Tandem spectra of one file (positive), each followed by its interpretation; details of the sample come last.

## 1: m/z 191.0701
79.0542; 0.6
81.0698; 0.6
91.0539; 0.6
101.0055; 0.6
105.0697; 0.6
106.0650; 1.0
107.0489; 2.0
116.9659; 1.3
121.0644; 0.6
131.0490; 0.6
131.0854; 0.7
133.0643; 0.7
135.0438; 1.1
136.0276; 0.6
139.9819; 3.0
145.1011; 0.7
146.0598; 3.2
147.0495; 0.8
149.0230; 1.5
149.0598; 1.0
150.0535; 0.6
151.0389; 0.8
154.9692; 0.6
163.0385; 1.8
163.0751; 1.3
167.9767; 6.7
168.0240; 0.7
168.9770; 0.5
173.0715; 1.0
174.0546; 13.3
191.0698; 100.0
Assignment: Ion formula C11H11O3+; adduct and structure open. A better scan would help confirm this. RT = 2.3 min

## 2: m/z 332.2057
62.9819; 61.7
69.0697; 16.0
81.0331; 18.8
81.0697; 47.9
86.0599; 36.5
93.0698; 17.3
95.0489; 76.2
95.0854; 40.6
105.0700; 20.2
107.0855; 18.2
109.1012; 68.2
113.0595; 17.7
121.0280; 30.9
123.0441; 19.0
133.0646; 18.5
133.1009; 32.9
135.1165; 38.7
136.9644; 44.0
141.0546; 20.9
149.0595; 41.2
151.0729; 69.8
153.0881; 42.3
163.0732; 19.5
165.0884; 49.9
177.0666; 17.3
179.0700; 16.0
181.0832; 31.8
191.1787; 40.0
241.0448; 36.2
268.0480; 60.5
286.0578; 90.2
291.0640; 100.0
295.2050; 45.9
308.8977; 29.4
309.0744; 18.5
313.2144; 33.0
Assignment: Best ion formula, uncertain: C16H30NO6+. A better scan would help confirm this. RT = 2.4 min

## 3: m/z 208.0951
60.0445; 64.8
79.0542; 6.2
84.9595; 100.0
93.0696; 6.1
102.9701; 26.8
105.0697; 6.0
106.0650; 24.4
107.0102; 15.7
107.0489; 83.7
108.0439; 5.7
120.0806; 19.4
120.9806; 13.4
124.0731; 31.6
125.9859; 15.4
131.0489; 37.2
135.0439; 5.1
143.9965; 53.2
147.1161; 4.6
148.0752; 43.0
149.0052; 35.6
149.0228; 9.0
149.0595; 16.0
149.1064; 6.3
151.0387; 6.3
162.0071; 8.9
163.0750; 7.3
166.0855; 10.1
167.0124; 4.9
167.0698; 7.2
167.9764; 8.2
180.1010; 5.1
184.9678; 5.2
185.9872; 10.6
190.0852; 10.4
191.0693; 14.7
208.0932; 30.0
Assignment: Precursor loses NH3 to 191.0693, H2O to 190.0852, C2H2O to 166.0855, C2H4O2 to 148.0752. Small ions: 120.0806 C8H10N+, 108.0439 C6H6NO+, 107.0489 C7H7O+, 106.0650 C7H8N+, 105.0697 C8H9+, 93.0696 C7H9+, 79.0542 C6H7+, 60.0445 C2H6NO+. RT = 2.4 min

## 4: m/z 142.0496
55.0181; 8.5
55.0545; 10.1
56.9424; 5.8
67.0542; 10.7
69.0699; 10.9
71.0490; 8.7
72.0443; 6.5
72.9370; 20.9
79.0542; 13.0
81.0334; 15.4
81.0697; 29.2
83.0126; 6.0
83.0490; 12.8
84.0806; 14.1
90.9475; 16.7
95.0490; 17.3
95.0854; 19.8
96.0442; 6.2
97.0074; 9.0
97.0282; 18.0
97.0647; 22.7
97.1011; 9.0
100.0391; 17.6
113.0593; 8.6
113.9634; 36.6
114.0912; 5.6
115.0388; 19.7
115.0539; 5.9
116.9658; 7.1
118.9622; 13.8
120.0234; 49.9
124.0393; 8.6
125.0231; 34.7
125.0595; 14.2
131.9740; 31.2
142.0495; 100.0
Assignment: Ion formula C6H8NO3+; adduct and structure open. A better scan would help confirm this. RT = 2.5 min

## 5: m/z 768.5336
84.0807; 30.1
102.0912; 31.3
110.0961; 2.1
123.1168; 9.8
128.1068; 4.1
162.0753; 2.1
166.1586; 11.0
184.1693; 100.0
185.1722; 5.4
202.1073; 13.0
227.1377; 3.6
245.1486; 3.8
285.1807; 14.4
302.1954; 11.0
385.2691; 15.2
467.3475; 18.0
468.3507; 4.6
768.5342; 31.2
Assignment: Small ions: 166.1586 C11H20N+, 123.1168 C9H15+, 102.0912 C5H12NO+, 84.0807 C5H10N+. RT = 2.5 min

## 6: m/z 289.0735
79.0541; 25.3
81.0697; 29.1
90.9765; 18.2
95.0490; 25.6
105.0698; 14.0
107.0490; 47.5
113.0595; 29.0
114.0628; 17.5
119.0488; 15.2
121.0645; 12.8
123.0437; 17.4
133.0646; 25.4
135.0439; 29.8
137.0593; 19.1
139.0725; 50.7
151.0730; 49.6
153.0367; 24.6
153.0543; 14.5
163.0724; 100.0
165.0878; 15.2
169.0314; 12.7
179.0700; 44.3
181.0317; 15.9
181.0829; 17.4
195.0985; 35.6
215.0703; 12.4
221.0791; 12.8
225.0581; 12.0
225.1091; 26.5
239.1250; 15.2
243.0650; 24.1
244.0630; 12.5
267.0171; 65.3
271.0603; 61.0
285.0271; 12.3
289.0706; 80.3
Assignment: Precursor loses CH2O2 + H2O to 225.0581. Small ions: 153.0543 C8H9O3+, 123.0437 C7H7O2+, 121.0645 C8H9O+, 113.0595 C6H9O2+, 107.0490 C7H7O+, 105.0698 C8H9+, 95.0490 C6H7O+, 81.0697 C6H9+, 79.0541 C6H7+. RT = 2.5 min

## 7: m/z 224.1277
79.0541; 4.9 C6H7+
81.0334; 6.2 C5H5O+
81.0697; 13.7 C6H9+
93.0698; 9.9 C7H9+
95.0853; 6.3 C7H11+
105.0697; 9.5 C8H9+
109.1010; 5.5 C8H13+
113.9635; 26.4
118.0319; 29.8
119.0853; 19.9 C9H11+
121.0646; 13.0 C8H9O+
123.0802; 14.0 C8H11O+
124.0390; 4.5 C6H6NO2+
125.0706; 16.3
131.9741; 14.1
137.0960; 10.6 C9H13O+
141.0907; 10.4 C8H13O2+
141.9583; 27.2
147.0802; 9.9 C10H11O+
155.9744; 5.9
159.9688; 43.0
163.0725; 8.3
164.0700; 17.6 C9H10NO2+
164.1067; 13.8 C10H14NO+
165.0542; 5.7 C9H9O3+
165.0906; 28.5 C10H13O2+
177.9563; 5.7
178.0849; 5.2 C10H12NO2+
182.1172; 32.5 C10H16NO2+
182.9851; 4.8
183.1013; 11.7 C10H15O3+
184.0963; 22.4 C9H14NO3+
200.9720; 9.9
206.0798; 6.8
207.1145; 8.9
224.1276; 100.0 precursor
Assignment: Ion formula C12H18NO3+; adduct and structure open. A better scan would help confirm this. RT = 2.5 min

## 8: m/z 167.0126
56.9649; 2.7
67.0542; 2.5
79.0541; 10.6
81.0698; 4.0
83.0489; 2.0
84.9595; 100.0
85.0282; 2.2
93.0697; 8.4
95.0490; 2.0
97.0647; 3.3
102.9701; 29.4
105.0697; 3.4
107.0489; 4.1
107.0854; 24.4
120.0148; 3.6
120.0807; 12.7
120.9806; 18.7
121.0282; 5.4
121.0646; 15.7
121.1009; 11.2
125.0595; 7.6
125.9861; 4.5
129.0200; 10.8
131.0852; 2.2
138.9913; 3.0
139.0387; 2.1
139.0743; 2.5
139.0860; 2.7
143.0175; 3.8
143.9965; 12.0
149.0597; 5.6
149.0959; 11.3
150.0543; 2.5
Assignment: Likely inorganic or metal-containing ion. A better scan would help confirm this. RT = 2.5 min

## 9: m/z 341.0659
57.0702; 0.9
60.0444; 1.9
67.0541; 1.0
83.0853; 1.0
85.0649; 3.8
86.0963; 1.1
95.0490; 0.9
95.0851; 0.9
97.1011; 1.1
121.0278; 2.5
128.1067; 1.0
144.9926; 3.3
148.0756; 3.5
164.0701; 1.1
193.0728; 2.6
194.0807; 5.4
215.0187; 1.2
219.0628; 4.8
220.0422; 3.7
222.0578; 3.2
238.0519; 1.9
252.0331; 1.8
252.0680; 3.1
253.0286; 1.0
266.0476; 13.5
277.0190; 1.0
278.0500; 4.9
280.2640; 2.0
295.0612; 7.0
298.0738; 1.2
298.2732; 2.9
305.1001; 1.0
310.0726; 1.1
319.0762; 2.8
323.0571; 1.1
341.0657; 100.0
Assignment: Ion formula C13H18NaO7S+; adduct and structure open. A better scan would help confirm this. RT = 2.5 min

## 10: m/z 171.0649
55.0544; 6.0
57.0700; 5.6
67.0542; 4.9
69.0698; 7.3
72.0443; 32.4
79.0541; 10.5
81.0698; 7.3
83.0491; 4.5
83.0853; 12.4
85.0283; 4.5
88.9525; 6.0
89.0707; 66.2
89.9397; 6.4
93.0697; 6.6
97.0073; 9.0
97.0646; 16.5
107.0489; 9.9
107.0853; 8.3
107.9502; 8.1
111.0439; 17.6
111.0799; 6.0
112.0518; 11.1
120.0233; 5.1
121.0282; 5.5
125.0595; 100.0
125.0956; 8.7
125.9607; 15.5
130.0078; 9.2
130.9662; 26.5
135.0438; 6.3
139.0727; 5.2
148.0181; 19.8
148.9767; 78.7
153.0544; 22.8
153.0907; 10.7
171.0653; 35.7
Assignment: Ion C8H11O4+, likely [M+H]+ of C8H10O4; structure open. RT = 2.6 min

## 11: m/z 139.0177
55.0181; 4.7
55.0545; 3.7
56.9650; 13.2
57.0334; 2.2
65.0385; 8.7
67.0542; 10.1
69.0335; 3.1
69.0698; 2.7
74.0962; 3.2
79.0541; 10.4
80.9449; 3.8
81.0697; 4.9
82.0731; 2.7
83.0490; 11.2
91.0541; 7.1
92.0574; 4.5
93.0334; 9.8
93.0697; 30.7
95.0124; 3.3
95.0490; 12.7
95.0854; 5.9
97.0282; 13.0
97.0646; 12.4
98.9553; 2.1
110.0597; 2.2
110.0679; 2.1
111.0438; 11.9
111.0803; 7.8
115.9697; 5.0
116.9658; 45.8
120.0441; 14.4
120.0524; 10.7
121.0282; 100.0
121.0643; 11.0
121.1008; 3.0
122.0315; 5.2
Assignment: Small ions: 65.0385 C5H5+. RT = 2.6 min

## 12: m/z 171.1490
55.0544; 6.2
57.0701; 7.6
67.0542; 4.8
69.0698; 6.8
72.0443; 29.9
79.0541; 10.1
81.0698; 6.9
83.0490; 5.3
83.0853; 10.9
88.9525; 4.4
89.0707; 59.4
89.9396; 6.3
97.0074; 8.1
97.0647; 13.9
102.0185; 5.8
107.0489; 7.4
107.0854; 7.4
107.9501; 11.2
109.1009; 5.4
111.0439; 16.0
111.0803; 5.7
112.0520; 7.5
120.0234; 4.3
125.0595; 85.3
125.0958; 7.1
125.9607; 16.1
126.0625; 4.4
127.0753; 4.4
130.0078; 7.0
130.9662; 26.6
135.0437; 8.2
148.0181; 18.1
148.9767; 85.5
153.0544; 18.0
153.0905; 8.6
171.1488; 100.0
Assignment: Best ion formula, uncertain: C9H19N2O+. Some main peaks are unassigned, so the spectrum may be mixed. RT = 2.6 min

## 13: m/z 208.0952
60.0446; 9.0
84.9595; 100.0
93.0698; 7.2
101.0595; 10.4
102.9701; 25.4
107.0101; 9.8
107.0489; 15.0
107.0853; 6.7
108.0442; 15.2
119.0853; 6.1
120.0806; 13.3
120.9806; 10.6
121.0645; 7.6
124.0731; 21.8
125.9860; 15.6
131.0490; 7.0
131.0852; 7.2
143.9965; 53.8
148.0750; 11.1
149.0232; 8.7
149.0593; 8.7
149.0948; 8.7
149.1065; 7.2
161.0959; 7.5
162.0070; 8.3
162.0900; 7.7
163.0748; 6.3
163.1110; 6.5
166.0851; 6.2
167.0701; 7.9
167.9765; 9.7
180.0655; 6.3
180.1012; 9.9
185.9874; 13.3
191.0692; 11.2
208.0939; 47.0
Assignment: Precursor loses NH3 to 191.0692, C2H4O2 to 148.0750. Small ions: 167.0701 C9H11O3+, 131.0852 C10H11+, 121.0645 C8H9O+, 120.0806 C8H10N+, 119.0853 C9H11+, 108.0442 C6H6NO+, 107.0853 C8H11+, 107.0489 C7H7O+, 101.0595 C5H9O2+, 93.0698 C7H9+, 60.0446 C2H6NO+. RT = 2.6 min

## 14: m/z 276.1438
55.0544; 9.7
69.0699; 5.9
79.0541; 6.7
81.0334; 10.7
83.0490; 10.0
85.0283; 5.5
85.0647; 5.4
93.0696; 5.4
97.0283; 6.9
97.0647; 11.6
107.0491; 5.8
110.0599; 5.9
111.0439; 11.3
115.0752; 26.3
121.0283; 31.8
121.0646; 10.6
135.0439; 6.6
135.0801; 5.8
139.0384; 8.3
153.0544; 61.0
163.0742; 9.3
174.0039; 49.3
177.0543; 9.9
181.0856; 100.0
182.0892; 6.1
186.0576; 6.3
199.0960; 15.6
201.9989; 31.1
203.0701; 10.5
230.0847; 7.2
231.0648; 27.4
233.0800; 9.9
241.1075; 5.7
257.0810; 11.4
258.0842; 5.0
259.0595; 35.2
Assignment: Ion C12H22NO6+, likely [M+NH4]+ of C12H18O6; structure open. Some main peaks are unassigned, so the spectrum may be mixed. RT = 2.6 min

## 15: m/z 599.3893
81.0698; 6.9 C6H9+
84.0806; 49.1 C5H10N+
85.0645; 3.2
102.0912; 17.1 C5H12NO+
110.0962; 3.5
115.0388; 5.8 C5H7O3+
123.1166; 36.5 C9H15+
128.1068; 3.6
159.0649; 13.9 C7H11O4+
166.1589; 15.0 C11H20N+
184.1693; 91.3 C11H22NO+
185.1724; 3.7
202.1073; 16.9 C9H16NO4+
216.1227; 100.0 C10H18NO4+
217.1257; 4.5
227.1386; 4.8 C11H19N2O3+
242.1379; 7.5 C12H20NO4+
245.1490; 5.4 C11H21N2O4+
285.1801; 15.0 C14H25N2O4+
298.2007; 51.5 C16H28NO4+
299.2045; 3.7
302.1965; 10.5 C15H28NO5+
324.2151; 3.6
385.2686; 10.4 C20H37N2O5+
459.2700; 3.4
499.3007; 10.4 C25H43N2O8+
599.3887; 81.7 precursor
Assignment: Best ion formula, uncertain: C31H55N2O9+. RT = 2.6 min

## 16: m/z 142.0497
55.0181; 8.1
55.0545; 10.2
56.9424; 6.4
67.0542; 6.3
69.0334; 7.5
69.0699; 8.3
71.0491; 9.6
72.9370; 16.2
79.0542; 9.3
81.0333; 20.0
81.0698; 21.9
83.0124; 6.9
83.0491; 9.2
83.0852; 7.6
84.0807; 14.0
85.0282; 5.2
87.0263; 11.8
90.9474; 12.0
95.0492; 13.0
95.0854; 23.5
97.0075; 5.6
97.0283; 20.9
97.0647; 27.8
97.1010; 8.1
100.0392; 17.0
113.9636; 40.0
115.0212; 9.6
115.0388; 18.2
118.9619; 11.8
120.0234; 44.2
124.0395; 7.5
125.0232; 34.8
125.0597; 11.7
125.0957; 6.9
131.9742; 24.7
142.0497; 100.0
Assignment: Ion formula C6H8NO3+; adduct and structure open. A better scan would help confirm this. RT = 2.7 min

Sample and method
Sample origin: Alternaria
Instrument: Q Exactive
Time: 3 weeks
Method: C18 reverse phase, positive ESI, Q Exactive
Extract: ethyl acetate
Material: fungal culture extract
Project: Chemical and Genetic Fungal Diversity
